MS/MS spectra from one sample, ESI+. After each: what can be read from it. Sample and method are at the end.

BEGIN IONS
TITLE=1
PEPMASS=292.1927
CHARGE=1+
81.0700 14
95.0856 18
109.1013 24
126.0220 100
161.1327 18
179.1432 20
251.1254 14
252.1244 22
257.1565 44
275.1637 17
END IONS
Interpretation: Neutral losses: H2O + NH3 to 257.1565. By mass alone: 161.1327 C12H17+, 109.1013 C8H13+, 95.0856 C7H11+, 81.0700 C6H9+. Formula candidates: C14H30NO3S+ 0.27. Elutes at 2.8 min.

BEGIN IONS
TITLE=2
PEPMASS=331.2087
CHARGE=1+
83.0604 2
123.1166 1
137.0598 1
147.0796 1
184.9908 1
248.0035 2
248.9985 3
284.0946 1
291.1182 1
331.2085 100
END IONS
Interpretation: Ion formula C15H32NaO6+; adduct and structure open. This ion alone may not settle the call. Elutes at 2.8 min.

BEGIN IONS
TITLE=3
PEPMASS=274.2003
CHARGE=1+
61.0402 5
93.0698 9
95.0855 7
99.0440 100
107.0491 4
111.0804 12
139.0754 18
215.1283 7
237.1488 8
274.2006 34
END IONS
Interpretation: Tentative composition C14H28NO4+. Estimated probability 0.63. Elutes at 2.8 min.
Annotated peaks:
274.2006 precursor
215.1283 C11H19O4+ loss of C3H9N
139.0754 C8H11O2+
111.0804 C7H11O+
99.0440 C5H7O2+
95.0855 C7H11+
93.0698 C7H9+

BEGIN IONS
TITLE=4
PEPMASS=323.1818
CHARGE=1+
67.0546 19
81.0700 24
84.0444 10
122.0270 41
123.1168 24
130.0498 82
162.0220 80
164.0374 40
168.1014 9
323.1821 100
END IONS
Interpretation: By mass alone: 130.0498 C5H8NO3+, 123.1168 C9H15+, 84.0444 C4H6NO+, 81.0700 C6H9+, 67.0546 C5H7+. Elutes at 2.8 min.

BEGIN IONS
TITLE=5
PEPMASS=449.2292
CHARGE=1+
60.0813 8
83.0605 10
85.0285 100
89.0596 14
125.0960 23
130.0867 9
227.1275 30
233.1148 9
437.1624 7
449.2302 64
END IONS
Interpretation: Ion C20H37N2O7S+, likely [M+H]+ of C20H36N2O7S; structure open. Estimated probability 0.76. Elutes at 2.8 min.
Candidates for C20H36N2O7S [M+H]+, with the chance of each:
CCCCCC(CC(=O)OC(CC(=O)[O-])C[N+](C)(C)C)SCC(NC(C)=O)C(=O)O (in silico) 11%
other 89%
Annotated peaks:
449.2302 precursor
227.1275 C12H19O4+
130.0867 C6H12NO2+
125.0960 C8H13O+
89.0596 C4H9O2+
85.0285 C4H5O2+
83.0605 C4H7N2+
60.0813 C3H10N+

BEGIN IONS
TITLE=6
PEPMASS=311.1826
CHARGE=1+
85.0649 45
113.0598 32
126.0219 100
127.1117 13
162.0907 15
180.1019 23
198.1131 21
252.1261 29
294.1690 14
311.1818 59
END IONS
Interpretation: By mass alone: 127.1117 C8H15O+, 113.0598 C6H9O2+, 85.0649 C5H9O+. Elutes at 2.8 min.

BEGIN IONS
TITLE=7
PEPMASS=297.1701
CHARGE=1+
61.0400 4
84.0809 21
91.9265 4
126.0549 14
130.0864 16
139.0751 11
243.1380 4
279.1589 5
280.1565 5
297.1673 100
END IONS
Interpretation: Neutral losses: H2O to 279.1589, 3 H2O to 243.1380. By mass alone: 130.0864 C6H12NO2+, 84.0809 C5H10N+. Often a marker: 84.0809 (lysine or pipecolate immonium); isomers are possible. Elutes at 2.8 min.

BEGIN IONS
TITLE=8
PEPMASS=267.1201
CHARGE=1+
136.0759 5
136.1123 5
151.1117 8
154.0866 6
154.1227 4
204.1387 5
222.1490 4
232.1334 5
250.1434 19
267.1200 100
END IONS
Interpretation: Tentative composition C12H20NaO5+. This ion alone may not settle the call. Elutes at 2.8 min.

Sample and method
Source: Rattus norvegicus
Instrument: Q Exactive
Preparation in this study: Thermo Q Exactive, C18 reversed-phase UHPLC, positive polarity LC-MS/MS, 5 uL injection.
Material: urine
Method: C18 RP-UHPLC, Q Exactive, positive mode
